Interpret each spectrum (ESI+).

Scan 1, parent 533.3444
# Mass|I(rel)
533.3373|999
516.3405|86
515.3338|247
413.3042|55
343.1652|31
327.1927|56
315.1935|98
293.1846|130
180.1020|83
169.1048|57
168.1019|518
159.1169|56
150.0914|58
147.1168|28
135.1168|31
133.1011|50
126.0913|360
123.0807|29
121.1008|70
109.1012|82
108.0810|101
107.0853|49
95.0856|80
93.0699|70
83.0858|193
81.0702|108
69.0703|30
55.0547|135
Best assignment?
Losses from the precursor: H2O to 515.3338. By mass alone: 159.1169 C12H15+, 147.1168 C11H15+, 135.1168 C10H15+, 133.1011 C10H13+, 109.1012 C8H13+, 108.0810 C7H10N+, 107.0853 C8H11+, 95.0856 C7H11+, 93.0699 C7H9+, 83.0858 C6H11+, 81.0702 C6H9+, 69.0703 C5H9+, 55.0547 C4H7+. Tentative formulas, best first: C26H49N2O9+, score 0.46. tR 4.4 min.

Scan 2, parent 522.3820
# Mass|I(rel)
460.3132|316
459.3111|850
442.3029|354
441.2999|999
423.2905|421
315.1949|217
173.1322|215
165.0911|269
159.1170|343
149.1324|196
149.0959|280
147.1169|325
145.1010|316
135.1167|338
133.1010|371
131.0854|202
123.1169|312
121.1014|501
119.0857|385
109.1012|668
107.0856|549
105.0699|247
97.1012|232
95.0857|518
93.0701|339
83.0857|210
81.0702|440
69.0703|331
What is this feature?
Best ion formula, uncertain: C30H52NO6+. A better scan would help confirm this. Estimated probability 0.83. tR 4.4 min.
Peaks:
- 459.3111: C28H43O5+
- 441.2999: C28H41O4+
- 423.2905: C28H39O3+
- 173.1322: C13H17+
- 165.0911: C10H13O2+
- 159.1170: C12H15+
- 149.1324: C11H17+
- 149.0959: C10H13O+
- 147.1169: C11H15+
- 145.1010: C11H13+
- 135.1167: C10H15+
- 133.1010: C10H13+
- 131.0854: C10H11+
- 123.1169: C9H15+
- 119.0857: C9H11+
- 109.1012: C8H13+
- 107.0856: C8H11+
- 105.0699: C8H9+
- 97.1012: C7H13+
- 95.0857: C7H11+
- 93.0701: C7H9+
- 83.0857: C6H11+
- 81.0702: C6H9+
- 69.0703: C5H9+

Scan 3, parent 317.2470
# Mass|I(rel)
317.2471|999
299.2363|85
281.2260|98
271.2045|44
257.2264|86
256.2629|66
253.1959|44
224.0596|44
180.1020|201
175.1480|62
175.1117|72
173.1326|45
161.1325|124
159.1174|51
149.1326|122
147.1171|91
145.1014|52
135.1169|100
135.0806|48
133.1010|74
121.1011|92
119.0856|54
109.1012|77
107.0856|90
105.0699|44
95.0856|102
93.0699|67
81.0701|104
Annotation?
Ion formula C21H33O2+; adduct and structure open. Estimated probability 1.00. tR 4.4 min.
Structure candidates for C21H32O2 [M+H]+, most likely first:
- CC(=O)C1=CCC2C3CCC4CC(O)CCC4(C)C3CCC12C: 0.16
- CC(=O)C1CC(=O)C2C3CCC4CCCCC4(C)C3CCC12C: 0.03
- not listed: 0.81
Peaks:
- 317.2471: precursor
- 299.2363: C21H31O+
- 281.2260: C21H29+
- 271.2045: C19H27O+
- 257.2264: C19H29+
- 253.1959: C19H25+
- 175.1480: C13H19+
- 175.1117: C12H15O+
- 173.1326: C13H17+
- 161.1325: C12H17+
- 159.1174: C12H15+
- 149.1326: C11H17+
- 147.1171: C11H15+
- 145.1014: C11H13+
- 135.1169: C10H15+
- 135.0806: C9H11O+
- 133.1010: C10H13+
- 119.0856: C9H11+
- 109.1012: C8H13+
- 107.0856: C8H11+
- 105.0699: C8H9+
- 95.0856: C7H11+
- 93.0699: C7H9+
- 81.0701: C6H9+

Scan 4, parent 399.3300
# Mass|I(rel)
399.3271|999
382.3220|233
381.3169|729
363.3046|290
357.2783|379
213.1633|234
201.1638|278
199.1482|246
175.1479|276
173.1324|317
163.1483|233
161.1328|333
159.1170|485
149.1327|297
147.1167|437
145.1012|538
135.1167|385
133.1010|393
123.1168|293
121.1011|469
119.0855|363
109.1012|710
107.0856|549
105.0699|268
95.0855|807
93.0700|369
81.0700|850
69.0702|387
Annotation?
By mass alone: 173.1324 C13H17+, 163.1483 C12H19+, 161.1328 C12H17+, 159.1170 C12H15+, 149.1327 C11H17+, 147.1167 C11H15+, 145.1012 C11H13+, 135.1167 C10H15+, 133.1010 C10H13+, 123.1168 C9H15+, 119.0855 C9H11+, 109.1012 C8H13+, 107.0856 C8H11+, 105.0699 C8H9+, 95.0855 C7H11+, 93.0700 C7H9+, 81.0700 C6H9+, 69.0702 C5H9+. Tentative formulas, best first: C24H47O2S+, score 0.24. tR 4.4 min.

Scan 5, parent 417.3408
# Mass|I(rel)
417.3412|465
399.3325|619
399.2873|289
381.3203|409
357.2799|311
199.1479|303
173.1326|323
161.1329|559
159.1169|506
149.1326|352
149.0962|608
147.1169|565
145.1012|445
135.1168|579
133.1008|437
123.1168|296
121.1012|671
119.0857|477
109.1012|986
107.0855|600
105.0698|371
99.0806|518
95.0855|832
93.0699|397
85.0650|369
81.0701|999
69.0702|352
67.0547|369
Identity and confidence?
Losses from the precursor: H2O to 399.3325, 2 H2O to 381.3203. By mass alone: 173.1326 C13H17+, 161.1329 C12H17+, 159.1169 C12H15+, 149.1326 C11H17+, 147.1169 C11H15+, 145.1012 C11H13+, 135.1168 C10H15+, 133.1008 C10H13+, 123.1168 C9H15+, 119.0857 C9H11+, 109.1012 C8H13+, 107.0855 C8H11+, 105.0698 C8H9+, 95.0855 C7H11+, 93.0699 C7H9+, 81.0701 C6H9+, 69.0702 C5H9+, 67.0547 C5H7+. Tentative formulas, best first: C24H49O3S+, score 0.19. tR 4.3 min.

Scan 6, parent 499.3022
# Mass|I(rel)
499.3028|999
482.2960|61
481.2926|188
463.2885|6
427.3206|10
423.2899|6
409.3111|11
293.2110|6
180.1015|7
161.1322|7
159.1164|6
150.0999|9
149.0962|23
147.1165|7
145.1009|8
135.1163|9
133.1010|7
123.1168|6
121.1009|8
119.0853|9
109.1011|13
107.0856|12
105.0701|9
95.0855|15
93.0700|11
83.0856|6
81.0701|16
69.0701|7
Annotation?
Ion C28H44NaO6+, likely [M+Na]+ of C28H44O6; structure open. Estimated probability 0.88. tR 4.3 min.
Peaks:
- 499.3028: precursor
- 481.2926: C28H42NaO5+
- 149.0962: C10H13O+
- 145.1009: C11H13+
- 135.1163: C10H15+
- 119.0853: C9H11+
- 109.1011: C8H13+
- 107.0856: C8H11+
- 105.0701: C8H9+
- 95.0855: C7H11+
- 93.0700: C7H9+
- 81.0701: C6H9+

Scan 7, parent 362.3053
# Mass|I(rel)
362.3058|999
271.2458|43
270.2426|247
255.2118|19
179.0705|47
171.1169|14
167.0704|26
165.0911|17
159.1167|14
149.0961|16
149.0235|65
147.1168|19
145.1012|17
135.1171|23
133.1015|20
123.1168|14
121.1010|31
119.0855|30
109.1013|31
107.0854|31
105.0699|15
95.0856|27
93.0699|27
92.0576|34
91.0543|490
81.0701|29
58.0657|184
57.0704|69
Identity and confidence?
[M]+ of C23H40NO2; probably C[N+](C)(CCCCCCCCCCCCCC(=O)O)Cc1ccccc1 or a near isomer. Likely class: Benzene and substituted derivatives. Estimated probability 0.76. tR 4.3 min.
Structure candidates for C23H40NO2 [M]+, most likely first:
- C[N+](C)(CCCCCCCCCCCCCC(=O)O)Cc1ccccc1: 0.76
- not listed: 0.24
Peaks:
- 362.3058: precursor
- 270.2426: C16H32NO2+
- 135.1171: C10H15+
- 133.1015: C10H13+
- 119.0855: C9H11+
- 109.1013: C8H13+
- 107.0854: C8H11+
- 95.0856: C7H11+
- 93.0699: C7H9+
- 91.0543: C7H7+
- 81.0701: C6H9+
- 58.0657: C3H8N+
- 57.0704: C4H9+

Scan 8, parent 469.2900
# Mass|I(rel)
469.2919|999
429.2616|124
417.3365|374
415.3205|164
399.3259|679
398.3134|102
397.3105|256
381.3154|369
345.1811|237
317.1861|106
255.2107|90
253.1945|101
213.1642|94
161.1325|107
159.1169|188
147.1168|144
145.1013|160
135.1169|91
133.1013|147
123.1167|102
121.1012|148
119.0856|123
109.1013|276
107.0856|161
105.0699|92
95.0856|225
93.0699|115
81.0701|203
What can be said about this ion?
Best ion formula, uncertain: C27H42NaO5+. Another ion of the same compound would help confirm this. Estimated probability 0.68. tR 4.4 min.
Peaks:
- 469.2919: precursor
- 255.2107: C19H27+
- 213.1642: C16H21+
- 161.1325: C12H17+
- 159.1169: C12H15+
- 147.1168: C11H15+
- 145.1013: C11H13+
- 135.1169: C10H15+
- 133.1013: C10H13+
- 123.1167: C9H15+
- 119.0856: C9H11+
- 109.1013: C8H13+
- 107.0856: C8H11+
- 105.0699: C8H9+
- 95.0856: C7H11+
- 93.0699: C7H9+
- 81.0701: C6H9+

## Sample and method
Source: Rattus norvegicus
Acquired on: Q Exactive
Study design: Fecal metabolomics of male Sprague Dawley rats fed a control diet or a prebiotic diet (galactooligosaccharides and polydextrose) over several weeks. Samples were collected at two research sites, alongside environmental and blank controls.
Material: feces
Project: ONR RatStudy
Accession: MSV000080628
